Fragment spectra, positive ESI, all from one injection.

MsmsSpectrum(spectrum_id="S1", precursor_mz=616.4670, mz=np.array([59.0609,104.1093,133.0883,163.1520,189.1717,195.0389,417.2591,557.1665,557.3949,557.5098,581.4591,599.4171,599.5295,614.5264,616.4686]), I=np.array([1,2,1,1,1,1,1,8,28,1,3,3,1,2,100]), annotation=["","","","","","","","","C29H59NaO6P+","","","","","","C32H68NNaO6P+ precursor"])
Assignment: Probably LPC O-24:0, C32H68NO6P, as [M+Na]+. Estimated probability 0.71. It comes off at 5.7 min.

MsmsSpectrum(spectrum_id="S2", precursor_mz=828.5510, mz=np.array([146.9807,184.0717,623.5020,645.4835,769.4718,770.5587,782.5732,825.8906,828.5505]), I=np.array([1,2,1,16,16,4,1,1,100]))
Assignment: Ion formula C46H80NNaO8P+; adduct and structure open. It comes off at 6.0 min.

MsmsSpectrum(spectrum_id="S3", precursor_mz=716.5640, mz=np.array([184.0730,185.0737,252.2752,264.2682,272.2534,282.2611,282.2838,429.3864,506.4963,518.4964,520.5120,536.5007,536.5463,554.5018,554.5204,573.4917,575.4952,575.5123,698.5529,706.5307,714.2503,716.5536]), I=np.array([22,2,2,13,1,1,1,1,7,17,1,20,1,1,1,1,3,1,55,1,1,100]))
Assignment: Neutral losses: H2O to 698.5529, C6H12O6 to 536.5007. It comes off at 6.0 min.

MsmsSpectrum(spectrum_id="S4", precursor_mz=844.5226, mz=np.array([162.9567,184.0738,185.0757,186.0758,627.5551,628.5238,628.5426,661.4432,661.4741,782.5576,783.5623,785.4495,785.5738,786.5793,806.5539,841.7763,844.5235]), I=np.array([1,2,1,1,1,1,1,1,1,1,1,21,2,13,1,1,100]), annotation=["C2H5KO4P+","","","","","","","","","","","C43H71KO8P+","","","","","C46H80KNO8P+ precursor"])
Assignment: Probably PC 38:6, C46H80NO8P, as [M+K]+. Another ion of the same compound would help confirm this. Estimated probability 0.71. It comes off at 6.2 min.

MsmsSpectrum(spectrum_id="S5", precursor_mz=785.5468, mz=np.array([86.0977,125.0001,166.0623,184.0732,184.8500,184.8656,184.9632,185.0756,496.3380,497.3405,522.3544,523.3560,529.3529,602.5197,783.0745]), I=np.array([4,10,2,100,4,1,7,38,2,3,1,2,1,3,21]), annotation=["","C2H6O4P+","","C5H15NO4P+","","","","","","","","","","",""])
Assignment: Best ion formula, uncertain: C42H78N2O9P+. Estimated probability 0.77. It comes off at 6.5 min.

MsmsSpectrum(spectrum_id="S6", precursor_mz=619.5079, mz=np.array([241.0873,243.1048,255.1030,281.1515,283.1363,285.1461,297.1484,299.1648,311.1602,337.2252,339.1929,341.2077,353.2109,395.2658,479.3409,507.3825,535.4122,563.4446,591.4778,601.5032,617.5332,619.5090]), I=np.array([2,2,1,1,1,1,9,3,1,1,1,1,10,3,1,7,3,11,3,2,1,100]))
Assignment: Neutral losses: C2H4 to 591.4778, C4H8 to 563.4446. It comes off at 6.9 min.

MsmsSpectrum(spectrum_id="S7", precursor_mz=803.6674, mz=np.array([124.9968,184.0727,465.3436,547.4318,662.5404,662.5822,745.5685,745.6140,745.6377,785.6196,785.6806,786.5958,786.6679,787.6019,801.0786,803.6613]), I=np.array([1,32,1,2,1,1,1,1,1,1,1,14,1,1,1,100]), annotation=["","C5H15NO4P+","","","","","","","","","","","","","","C45H92N2O7P+ precursor"])
Assignment: C45H92N2O7P+; most likely C45H91N2O7P as [M+H]+. No structure assigned. Estimated probability 0.73. It comes off at 6.9 min.

MsmsSpectrum(spectrum_id="S8", precursor_mz=822.6351, mz=np.array([184.0738,185.0767,186.0781,639.5351,763.5248,763.6044,764.6088,822.6344]), I=np.array([19,2,1,1,1,6,39,100]), annotation=["C5H15NO4P+","","","","","C46H84O6P+","C46H85O6P+•","C48H89NO7P+ precursor"])
Assignment: Probably PC O-40:5, C48H88NO7P, as [M+H]+. Estimated probability 0.78. It comes off at 7.2 min.

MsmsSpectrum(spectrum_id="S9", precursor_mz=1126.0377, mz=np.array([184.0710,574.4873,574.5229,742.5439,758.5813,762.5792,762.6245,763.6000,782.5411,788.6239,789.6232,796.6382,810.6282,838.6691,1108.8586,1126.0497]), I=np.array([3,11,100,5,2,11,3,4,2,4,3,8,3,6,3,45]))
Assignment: Best ion formula, uncertain: C70H138N2NaO6+. Another ion of the same compound would help confirm this. Much of the strong signal is not assigned to this ion. It comes off at 7.3 min.

MsmsSpectrum(spectrum_id="S10", precursor_mz=658.5389, mz=np.array([93.0722,173.1301,175.1457,201.1672,203.1793,243.2154,259.2442,263.2382,267.2092,269.2266,285.2216,287.2391,295.2280,337.2758,339.2912,359.2581,361.2772,363.2961,593.3722,623.5026,641.5152,658.5409]), I=np.array([2,2,2,2,6,2,3,2,6,6,6,13,2,70,46,6,11,2,2,48,54,100]), annotation=["","","","","C15H23+","","","","","C20H29+","C20H29O+","C20H31O+","","C21H37O3+","C21H39O3+","C23H35O3+","C26H35N+•","","","C41H67O4+","C41H69O5+","C41H72NO5+ precursor"])
Assignment: Best ion formula, uncertain: C41H72NO5+. It comes off at 7.3 min.

MsmsSpectrum(spectrum_id="S11", precursor_mz=848.6519, mz=np.array([184.0739,789.6181,790.6226,845.9334,848.6516]), I=np.array([16,3,18,1,100]), annotation=["C5H15NO4P+","C48H86O6P+","C48H87O6P+•","","C50H91NO7P+ precursor"])
Assignment: Probably PC O-42:6, C50H90NO7P, as [M+H]+. Another ion of the same compound would help confirm this. Estimated probability 0.74. It comes off at 7.5 min.

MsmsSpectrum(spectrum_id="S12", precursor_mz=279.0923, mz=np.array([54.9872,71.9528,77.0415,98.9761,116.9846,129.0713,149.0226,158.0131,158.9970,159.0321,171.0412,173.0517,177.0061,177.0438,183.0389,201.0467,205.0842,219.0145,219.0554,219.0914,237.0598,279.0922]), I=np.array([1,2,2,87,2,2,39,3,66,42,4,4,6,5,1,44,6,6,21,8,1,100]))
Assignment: Ion formula C18H16OP+; adduct and structure open. Much of the strong signal is not assigned to this ion. It comes off at 7.6 min.

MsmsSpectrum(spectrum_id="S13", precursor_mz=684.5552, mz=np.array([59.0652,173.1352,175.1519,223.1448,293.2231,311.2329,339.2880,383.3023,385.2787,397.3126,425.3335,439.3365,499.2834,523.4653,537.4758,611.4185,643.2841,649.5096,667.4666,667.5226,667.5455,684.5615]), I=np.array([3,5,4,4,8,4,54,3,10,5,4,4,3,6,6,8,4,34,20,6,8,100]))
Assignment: Ion formula C43H74NO5+; adduct and structure open. It comes off at 7.6 min.

MsmsSpectrum(spectrum_id="S14", precursor_mz=827.6279, mz=np.array([184.0737,185.0779,264.2680,265.2747,282.2836,617.6043,628.5931,629.6047,631.6174,646.6197,647.6179,665.6166,665.6393,768.5310,768.5588,768.5922,769.5743,769.5998,784.5321,809.6702,813.6708,819.6925]), I=np.array([27,4,11,4,3,8,3,28,3,6,37,3,4,5,5,4,5,5,4,100,5,4]), annotation=["C5H15NO4P+","","C18H34N+","","","","","","","","","","","","C43H79NO8P+","","C44H82O8P+","","","","",""])
Assignment: Best ion formula, uncertain: C46H88N2O8P+. Estimated probability 0.77. It comes off at 7.8 min.

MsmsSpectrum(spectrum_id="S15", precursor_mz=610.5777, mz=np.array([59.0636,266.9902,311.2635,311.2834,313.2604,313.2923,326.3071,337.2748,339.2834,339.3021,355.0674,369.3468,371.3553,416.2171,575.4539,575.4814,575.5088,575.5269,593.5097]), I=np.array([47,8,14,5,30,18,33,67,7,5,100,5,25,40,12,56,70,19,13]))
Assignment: Best ion formula, uncertain: C38H76NO4+. It comes off at 8.1 min.

MsmsSpectrum(spectrum_id="S16", precursor_mz=676.6638, mz=np.array([184.0731,201.1897,252.2690,262.2522,262.2708,264.2683,278.2708,278.2865,282.2782,290.2909,292.3001,308.2848,310.3058,310.3139,616.1653,616.2038,617.1964,628.6434,640.6383,641.6309,658.6471,658.6882]), I=np.array([2,1,2,3,1,22,1,2,8,7,11,1,1,2,8,2,2,5,17,1,100,5]), annotation=["","","","","","C18H34N+","","","C18H36NO+","","C20H38N+","","","","","","","C43H82NO+","C44H82NO+","","C44H84NO2+",""])
Assignment: A weak lead: Cer 44:2;O2, C44H85NO3, [M+H]+. A better scan would help confirm this. Estimated probability 0.69. It comes off at 9.0 min.

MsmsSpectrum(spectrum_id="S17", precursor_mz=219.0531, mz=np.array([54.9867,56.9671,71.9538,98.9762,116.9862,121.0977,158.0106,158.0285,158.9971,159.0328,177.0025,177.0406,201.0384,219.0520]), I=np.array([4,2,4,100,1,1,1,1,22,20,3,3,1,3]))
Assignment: Reads as metal adduct ion. Estimated probability 0.60. It comes off at 9.1 min.

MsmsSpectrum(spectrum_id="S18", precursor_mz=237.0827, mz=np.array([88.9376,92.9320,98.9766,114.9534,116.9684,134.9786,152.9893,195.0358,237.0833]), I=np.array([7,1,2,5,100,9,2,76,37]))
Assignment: Likely calcium adduct ion: CaC8H21O3S+. Estimated probability 0.93. It comes off at 9.1 min.

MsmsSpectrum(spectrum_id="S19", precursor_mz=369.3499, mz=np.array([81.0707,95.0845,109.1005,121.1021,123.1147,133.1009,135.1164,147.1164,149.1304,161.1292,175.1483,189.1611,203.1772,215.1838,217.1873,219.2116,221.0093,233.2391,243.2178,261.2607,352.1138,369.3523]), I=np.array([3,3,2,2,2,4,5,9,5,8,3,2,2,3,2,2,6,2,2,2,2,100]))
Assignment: Best ion formula, uncertain: C27H45+. It comes off at 9.1 min.

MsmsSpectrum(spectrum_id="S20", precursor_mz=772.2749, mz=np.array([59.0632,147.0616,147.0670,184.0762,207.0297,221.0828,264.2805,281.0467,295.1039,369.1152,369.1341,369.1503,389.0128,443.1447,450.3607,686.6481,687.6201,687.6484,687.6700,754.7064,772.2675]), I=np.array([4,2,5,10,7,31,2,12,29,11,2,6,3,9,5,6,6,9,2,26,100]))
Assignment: Reads as siloxane background ion. Estimated probability 0.95. It comes off at 9.1 min.

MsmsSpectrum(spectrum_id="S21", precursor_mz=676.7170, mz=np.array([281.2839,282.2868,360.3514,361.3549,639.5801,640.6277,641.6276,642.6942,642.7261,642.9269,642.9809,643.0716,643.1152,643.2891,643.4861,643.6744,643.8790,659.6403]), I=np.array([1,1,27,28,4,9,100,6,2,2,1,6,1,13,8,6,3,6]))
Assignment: Reads as inorganic or metal-containing ion. Estimated probability 0.80. It comes off at 9.3 min.

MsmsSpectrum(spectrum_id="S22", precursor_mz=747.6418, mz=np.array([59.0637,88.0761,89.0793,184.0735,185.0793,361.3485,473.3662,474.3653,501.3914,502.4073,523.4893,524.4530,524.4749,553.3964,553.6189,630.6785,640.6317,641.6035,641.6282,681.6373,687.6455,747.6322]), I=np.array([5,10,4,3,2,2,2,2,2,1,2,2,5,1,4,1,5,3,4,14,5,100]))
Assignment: Small ions: 88.0761 C4H10NO+. It comes off at 9.3 min.

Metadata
Source: Homo sapiens
Material: blood plasma
Clinical group: treatment-resistant depression
Method: QTOF positive mode
Time: about 3 weeks, before tenth ECT
Treatment: electroconvulsive therapy
Study: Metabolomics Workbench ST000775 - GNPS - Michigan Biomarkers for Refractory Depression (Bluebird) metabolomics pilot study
